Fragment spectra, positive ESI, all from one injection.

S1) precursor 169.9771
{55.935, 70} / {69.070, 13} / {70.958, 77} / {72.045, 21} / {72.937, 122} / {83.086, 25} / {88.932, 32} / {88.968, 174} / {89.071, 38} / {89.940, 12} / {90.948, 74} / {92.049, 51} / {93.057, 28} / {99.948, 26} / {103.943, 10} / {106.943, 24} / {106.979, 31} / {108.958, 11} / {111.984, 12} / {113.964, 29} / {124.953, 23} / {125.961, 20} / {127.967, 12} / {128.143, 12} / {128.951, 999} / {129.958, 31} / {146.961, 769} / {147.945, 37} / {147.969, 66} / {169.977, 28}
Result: Likely inorganic or metal-containing ion. (p = 0.80). RT = 637 s

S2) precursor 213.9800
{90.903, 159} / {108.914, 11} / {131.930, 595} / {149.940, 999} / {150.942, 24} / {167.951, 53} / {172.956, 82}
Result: Likely inorganic or metal-containing ion. (p = 0.80). RT = 637 s

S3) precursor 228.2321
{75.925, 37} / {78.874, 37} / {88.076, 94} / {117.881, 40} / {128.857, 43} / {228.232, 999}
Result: Likely formula C14H29NO ([M+H]+, ion C14H30NO+). RT = 638 s

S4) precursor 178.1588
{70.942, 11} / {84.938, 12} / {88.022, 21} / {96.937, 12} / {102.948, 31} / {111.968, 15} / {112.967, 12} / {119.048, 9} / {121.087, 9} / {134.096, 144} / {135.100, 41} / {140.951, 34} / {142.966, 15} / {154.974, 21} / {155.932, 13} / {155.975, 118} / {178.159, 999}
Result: The ion is C12H20N+. This scan alone may not settle the call. RT = 640 s

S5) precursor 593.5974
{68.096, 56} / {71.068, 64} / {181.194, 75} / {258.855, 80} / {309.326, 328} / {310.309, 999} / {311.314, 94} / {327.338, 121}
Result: The ion is C38H77N2O2+. RT = 641 s

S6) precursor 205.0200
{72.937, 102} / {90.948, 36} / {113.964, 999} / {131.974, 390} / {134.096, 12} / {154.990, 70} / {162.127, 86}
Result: Likely inorganic or metal-containing ion. (p = 0.80). RT = 643 s

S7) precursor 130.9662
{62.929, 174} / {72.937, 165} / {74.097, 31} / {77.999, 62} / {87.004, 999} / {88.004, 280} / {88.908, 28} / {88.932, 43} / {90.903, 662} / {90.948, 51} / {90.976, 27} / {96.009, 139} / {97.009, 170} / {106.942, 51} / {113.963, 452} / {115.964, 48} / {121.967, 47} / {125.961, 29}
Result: Likely inorganic or metal-containing ion. (p = 0.80). RT = 643 s

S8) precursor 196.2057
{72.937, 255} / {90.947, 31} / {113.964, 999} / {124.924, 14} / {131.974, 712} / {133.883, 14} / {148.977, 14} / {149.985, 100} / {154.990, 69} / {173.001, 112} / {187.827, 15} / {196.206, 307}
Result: Likely inorganic or metal-containing ion. (p = 0.80). RT = 644 s

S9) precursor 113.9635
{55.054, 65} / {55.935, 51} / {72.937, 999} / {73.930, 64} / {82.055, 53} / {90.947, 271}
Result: Probably not a sample metabolite as such: iron adduct ion, FeC2H4NO+. (p = 0.97). RT = 649 s

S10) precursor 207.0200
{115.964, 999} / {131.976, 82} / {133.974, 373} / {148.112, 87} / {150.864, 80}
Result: Likely inorganic or metal-containing ion. This scan alone may not settle the call. (p = 0.78). RT = 653 s

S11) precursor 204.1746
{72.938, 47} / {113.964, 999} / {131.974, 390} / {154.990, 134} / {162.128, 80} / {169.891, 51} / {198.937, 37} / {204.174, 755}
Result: Ion formula probably C14H22N+. The call may need more than this one scan. Some main peaks are unassigned, so the spectrum may be mixed. RT = 654 s

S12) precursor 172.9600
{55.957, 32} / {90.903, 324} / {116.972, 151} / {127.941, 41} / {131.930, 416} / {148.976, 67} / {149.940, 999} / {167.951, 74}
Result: Likely inorganic or metal-containing ion. (p = 0.80). RT = 655 s

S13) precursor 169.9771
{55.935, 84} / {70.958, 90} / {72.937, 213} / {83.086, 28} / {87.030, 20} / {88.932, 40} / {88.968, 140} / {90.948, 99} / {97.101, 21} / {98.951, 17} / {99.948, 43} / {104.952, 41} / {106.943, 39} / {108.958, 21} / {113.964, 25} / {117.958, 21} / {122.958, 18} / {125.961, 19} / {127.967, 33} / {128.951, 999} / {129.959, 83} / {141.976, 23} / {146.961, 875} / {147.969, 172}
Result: Likely inorganic or metal-containing ion. (p = 0.80). RT = 657 s

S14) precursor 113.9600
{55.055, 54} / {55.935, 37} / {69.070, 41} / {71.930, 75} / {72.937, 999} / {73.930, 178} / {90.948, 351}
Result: Likely inorganic or metal-containing ion. (p = 0.80). RT = 659 s

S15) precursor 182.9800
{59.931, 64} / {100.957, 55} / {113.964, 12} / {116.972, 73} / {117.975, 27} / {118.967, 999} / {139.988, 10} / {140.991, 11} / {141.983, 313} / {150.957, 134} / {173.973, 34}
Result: Likely inorganic or metal-containing ion. (p = 0.80). RT = 660 s

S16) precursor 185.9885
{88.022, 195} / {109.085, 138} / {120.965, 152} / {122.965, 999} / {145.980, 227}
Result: Likely inorganic or metal-containing ion. (p = 0.80). RT = 671 s

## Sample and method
Acquired on: Q Exactive
Sample: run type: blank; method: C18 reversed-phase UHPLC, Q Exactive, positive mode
Data set: SEED - Rat Cecum
